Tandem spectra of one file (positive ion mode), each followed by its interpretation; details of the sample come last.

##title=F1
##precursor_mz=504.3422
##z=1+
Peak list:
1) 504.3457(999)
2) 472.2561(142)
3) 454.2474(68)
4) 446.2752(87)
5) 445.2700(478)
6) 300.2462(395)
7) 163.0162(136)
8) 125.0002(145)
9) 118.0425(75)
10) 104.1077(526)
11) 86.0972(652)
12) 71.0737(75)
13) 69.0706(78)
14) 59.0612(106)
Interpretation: A weak lead: LPC O-16:0, C24H52NO6P, [M+Na]+. Confidence 0.67. RT = 4.4 min.
Assigned peaks: m/z 504.3457 C24H52NNaO6P+ precursor; m/z 445.2700 C21H43NaO6P+ (C3H9N lost); m/z 104.1077 C5H14NO+; m/z 86.0972 C5H12N+; m/z 69.0706 C5H9+

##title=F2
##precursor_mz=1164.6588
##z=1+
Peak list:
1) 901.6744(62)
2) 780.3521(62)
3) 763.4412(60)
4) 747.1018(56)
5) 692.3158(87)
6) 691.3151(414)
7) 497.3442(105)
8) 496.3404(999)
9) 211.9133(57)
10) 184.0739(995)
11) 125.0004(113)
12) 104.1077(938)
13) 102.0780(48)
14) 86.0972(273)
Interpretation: Small ions: 104.1077 C5H14NO+, 86.0972 C5H12N+. Often a marker: 104.1077 (choline); isomers are possible. No confident formula. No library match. RT = 4.4 min

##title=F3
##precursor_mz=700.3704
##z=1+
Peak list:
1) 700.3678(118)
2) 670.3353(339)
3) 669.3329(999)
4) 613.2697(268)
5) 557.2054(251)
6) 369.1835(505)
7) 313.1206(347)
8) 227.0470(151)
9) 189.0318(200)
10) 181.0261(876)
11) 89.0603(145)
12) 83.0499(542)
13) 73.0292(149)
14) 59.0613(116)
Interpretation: Ion formula probably C35H60NO9P2+. This ion alone may not settle the call. Confidence 0.61. RT = 4.4 min.
Assigned peaks: m/z 669.3329 C34H55O9P2+ (CH5N lost); m/z 613.2697 C30H47O9P2+ (C5H13N lost); m/z 557.2054 C26H39O9P2+ (C9H21N lost); m/z 313.1206 C15H22O5P+; m/z 227.0470 C10H12O4P+; m/z 189.0318 C7H10O4P+; m/z 181.0261 C5H10O5P+; m/z 83.0499 C5H7O+; m/z 73.0292 C3H5O2+

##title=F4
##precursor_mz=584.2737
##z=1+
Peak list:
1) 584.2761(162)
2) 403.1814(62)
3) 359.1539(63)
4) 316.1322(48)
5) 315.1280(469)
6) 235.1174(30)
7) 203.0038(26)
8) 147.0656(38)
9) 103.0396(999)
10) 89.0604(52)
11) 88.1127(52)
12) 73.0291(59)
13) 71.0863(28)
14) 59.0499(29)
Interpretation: Ion formula probably C27H48Cl2NO8+. Confidence 0.65. RT = 4.4 min.
Ranked candidates for C27H44Cl2O8 [M+NH4]+: CCCCCCCCCc1cc(Cl)c(OCCOCCOCCOCCOCCOCC(=O)O)c(Cl)c1 (in silico), p=0.08; CCCCCCCCCc1ccc(OCCOCCOCCOCCOCCOCC(=O)O)c(Cl)c1Cl (in silico), p=0.03; none of these, p=0.89
Assigned peaks: m/z 584.2761 C27H48Cl2NO8+ precursor; m/z 403.1814 C21H33Cl2O3+ (C6H15NO5 lost); m/z 359.1539 C19H29Cl2O2+; m/z 315.1280 C17H25Cl2O+; m/z 103.0396 C4H7O3+; m/z 73.0291 C3H5O2+

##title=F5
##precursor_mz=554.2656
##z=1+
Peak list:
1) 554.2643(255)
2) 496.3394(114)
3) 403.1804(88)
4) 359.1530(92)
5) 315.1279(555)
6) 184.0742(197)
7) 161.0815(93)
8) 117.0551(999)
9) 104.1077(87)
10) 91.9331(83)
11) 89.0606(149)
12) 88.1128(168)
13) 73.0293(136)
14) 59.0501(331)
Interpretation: Small ions: 117.0551 C5H9O3+, 104.1077 C5H14NO+, 89.0606 C4H9O2+, 88.1128 C5H14N+, 73.0293 C3H5O2+, 59.0501 C3H7O+. No confident formula. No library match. RT = 4.4 min

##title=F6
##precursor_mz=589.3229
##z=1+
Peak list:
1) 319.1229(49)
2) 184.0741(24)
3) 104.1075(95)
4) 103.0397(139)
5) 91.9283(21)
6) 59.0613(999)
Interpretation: Small ions: 104.1075 C5H14NO+, 103.0397 C4H7O3+, 59.0613 C2H7N2+. No confident formula. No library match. RT = 4.4 min

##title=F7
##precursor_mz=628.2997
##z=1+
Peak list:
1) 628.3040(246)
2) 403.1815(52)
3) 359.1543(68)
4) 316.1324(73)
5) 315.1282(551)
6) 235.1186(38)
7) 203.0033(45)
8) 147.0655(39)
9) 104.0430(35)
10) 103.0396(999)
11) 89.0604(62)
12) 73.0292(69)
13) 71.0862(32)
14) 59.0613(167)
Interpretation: Small ions: 103.0396 C4H7O3+, 89.0604 C4H9O2+, 73.0292 C3H5O2+, 59.0613 C2H7N2+. No confident formula. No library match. RT = 4.5 min

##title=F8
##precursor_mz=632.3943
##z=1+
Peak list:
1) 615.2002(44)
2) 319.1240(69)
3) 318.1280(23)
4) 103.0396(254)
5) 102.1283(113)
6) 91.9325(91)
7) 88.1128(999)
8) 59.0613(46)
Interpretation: Small ions: 103.0396 C4H7O3+, 102.1283 C6H16N+, 88.1128 C5H14N+. No confident formula. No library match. RT = 4.5 min

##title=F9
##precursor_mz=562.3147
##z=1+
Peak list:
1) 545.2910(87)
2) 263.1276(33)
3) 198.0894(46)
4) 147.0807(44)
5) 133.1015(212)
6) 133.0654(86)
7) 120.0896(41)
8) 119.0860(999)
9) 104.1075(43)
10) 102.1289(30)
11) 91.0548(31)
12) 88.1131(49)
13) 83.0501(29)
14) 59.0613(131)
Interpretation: Small ions: 59.0613 C2H7N2+. Formula candidates: C29H44N3O8+ (86% of fragment height). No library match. RT = 4.5 min

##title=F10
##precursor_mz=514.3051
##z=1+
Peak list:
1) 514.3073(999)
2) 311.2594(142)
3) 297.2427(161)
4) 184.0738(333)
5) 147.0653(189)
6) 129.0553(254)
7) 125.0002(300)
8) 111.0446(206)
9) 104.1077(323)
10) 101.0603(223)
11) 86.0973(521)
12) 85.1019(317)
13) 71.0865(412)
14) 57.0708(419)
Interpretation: Small ions: 104.1077 C5H14NO+, 86.0973 C5H12N+, 85.1019 C6H13+, 71.0865 C5H11+, 57.0708 C4H9+. Often a marker: 104.1077 (choline); isomers are possible. No confident formula. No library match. RT = 4.5 min

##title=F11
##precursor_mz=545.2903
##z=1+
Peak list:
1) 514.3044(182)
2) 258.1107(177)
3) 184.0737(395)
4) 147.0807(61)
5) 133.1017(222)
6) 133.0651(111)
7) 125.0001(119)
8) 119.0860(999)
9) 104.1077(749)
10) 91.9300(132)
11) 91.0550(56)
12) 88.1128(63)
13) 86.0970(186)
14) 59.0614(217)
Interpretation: Small ions: 104.1077 C5H14NO+, 91.0550 C7H7+, 88.1128 C5H14N+, 86.0970 C5H12N+, 59.0614 C2H7N2+. Often a marker: 104.1077 (choline); isomers are possible. No confident formula. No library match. RT = 4.5 min

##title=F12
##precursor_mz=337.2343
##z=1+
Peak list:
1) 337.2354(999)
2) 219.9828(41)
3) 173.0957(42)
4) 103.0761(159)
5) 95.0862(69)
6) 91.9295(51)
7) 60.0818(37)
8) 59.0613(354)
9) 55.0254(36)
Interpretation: Ion formula C18H34NaO4+; adduct and structure open. This ion alone may not settle the call. RT = 4.5 min

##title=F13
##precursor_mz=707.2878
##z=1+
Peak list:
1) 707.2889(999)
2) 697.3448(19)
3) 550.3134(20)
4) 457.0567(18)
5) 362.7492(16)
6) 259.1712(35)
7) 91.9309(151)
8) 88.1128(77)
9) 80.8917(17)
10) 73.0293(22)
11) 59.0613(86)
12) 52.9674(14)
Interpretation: Ion formula probably C34H54KO9P2+. This ion alone may not settle the call. RT = 4.5 min

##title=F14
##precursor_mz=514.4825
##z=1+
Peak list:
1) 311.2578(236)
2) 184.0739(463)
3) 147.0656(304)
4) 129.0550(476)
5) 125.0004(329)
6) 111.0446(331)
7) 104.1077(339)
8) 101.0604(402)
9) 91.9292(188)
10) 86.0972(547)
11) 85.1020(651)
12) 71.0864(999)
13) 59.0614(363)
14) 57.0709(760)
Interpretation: Formula candidates: C31H64NO4+ (78% of fragment height). If C31H64NO4+: assigned ions: 147.0656 C6H11O4+, 129.0550 C6H9O3+, 111.0446 C6H7O2+, 101.0604 C5H9O2+, 85.1020 C6H13+, 71.0864 C5H11+, 57.0709 C4H9+. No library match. RT = 4.5 min

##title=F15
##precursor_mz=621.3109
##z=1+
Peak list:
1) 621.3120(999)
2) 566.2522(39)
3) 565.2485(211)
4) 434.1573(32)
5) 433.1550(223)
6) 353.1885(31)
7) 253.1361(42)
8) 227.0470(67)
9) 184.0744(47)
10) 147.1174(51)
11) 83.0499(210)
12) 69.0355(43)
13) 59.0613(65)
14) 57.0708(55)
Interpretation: Ion formula probably C33H51O7P2+. Confidence 0.58. RT = 4.5 min.
Ranked candidates for C33H50O7P2 [M+H]+: CC(C)(C)c1ccc(OP2OCC3(CO2)COP(=O)(Oc2ccc(C(C)(C)C)cc2C(C)(C)C)OC3)c(C(C)(C)C)c1, p=0.30; none of these, p=0.70
Assigned peaks: m/z 621.3120 C33H51O7P2+ precursor; m/z 565.2485 C29H43O7P2+ (C4H8 lost); m/z 433.1550 C19H31O7P2+ (C14H20 lost); m/z 353.1885 C19H30O4P+; m/z 227.0470 C10H12O4P+; m/z 147.1174 C11H15+; m/z 83.0499 C5H7O+; m/z 57.0708 C4H9+

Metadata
Species: Homo sapiens
MS platform: Q-Exactive
Preparation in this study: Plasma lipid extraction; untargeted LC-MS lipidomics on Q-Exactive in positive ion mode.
Material: plasma
Clinical group: normal control
Method: positive mode LC-MS, Q-Exactive
Study: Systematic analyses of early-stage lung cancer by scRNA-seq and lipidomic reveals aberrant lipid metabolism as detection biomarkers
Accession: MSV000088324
